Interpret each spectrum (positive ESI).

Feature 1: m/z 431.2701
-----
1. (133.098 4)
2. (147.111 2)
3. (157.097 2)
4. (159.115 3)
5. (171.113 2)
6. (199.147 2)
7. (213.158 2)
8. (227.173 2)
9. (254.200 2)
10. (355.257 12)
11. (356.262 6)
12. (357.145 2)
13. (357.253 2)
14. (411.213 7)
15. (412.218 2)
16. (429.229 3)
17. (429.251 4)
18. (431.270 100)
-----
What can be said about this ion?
By mass alone: 159.115 C12H15+, 157.097 C7H13N2O2+. tR 5.3 min.

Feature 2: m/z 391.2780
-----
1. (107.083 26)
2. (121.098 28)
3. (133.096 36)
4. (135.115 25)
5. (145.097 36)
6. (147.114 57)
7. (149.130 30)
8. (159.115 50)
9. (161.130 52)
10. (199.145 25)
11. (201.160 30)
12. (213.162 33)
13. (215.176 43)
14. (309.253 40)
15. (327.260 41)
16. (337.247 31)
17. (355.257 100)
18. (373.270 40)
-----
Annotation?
Precursor loses 2 H2O to 355.257, CH2O2 + H2O to 327.260. By mass alone: 133.096 C5H13N2O2+. tR 5.5 min.

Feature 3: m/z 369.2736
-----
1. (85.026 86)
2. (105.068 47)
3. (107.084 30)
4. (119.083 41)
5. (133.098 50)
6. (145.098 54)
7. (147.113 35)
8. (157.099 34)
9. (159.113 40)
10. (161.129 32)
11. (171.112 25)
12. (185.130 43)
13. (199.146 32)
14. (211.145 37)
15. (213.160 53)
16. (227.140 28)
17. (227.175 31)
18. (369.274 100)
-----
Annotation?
By mass alone: 107.084 C8H11+. tR 6.0 min.

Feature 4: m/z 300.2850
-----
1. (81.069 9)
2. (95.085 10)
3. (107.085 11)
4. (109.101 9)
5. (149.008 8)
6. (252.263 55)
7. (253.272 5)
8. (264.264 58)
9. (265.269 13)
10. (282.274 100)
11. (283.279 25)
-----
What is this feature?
Precursor loses H2O to 282.274. By mass alone: 95.085 C7H11+. tR 6.2 min.

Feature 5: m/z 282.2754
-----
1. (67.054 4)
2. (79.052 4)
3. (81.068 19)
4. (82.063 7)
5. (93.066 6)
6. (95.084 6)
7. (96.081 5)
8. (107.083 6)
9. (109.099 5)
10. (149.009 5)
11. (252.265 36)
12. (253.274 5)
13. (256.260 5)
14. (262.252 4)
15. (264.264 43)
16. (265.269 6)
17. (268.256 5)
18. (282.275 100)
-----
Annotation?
Precursor loses H2O to 264.264, CH2O to 252.265. By mass alone: 67.054 C5H7+. tR 6.2 min.

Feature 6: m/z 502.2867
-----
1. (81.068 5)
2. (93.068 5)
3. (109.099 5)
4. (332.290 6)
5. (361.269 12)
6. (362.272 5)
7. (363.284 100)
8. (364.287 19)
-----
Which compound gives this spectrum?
Tentative composition C26H40N5O3S+. This spectrum alone may not be enough to confirm it. tR 6.4 min.

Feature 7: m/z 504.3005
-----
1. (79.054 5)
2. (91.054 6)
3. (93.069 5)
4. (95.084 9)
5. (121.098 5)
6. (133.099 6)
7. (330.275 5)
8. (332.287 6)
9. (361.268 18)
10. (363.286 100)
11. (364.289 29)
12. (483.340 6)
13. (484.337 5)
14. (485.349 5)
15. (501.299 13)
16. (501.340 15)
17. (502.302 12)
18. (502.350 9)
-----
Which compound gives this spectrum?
By mass alone: 93.069 C7H9+, 91.054 C7H7+. tR 6.4 min.

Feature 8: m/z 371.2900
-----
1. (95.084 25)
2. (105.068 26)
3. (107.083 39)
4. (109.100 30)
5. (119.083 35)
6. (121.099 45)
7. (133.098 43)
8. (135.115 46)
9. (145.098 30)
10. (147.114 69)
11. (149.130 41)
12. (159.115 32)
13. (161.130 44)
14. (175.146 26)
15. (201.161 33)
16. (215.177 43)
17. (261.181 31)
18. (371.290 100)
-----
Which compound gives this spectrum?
By mass alone: 109.100 C8H13+. tR 7.0 min.

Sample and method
Sample origin: Mus musculus
Acquired on: impact
Study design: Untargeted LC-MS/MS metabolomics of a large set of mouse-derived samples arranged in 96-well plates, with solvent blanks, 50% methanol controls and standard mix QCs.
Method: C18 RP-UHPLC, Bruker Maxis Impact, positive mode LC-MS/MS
Keywords: GNPS, Metabolomics, mus musculus
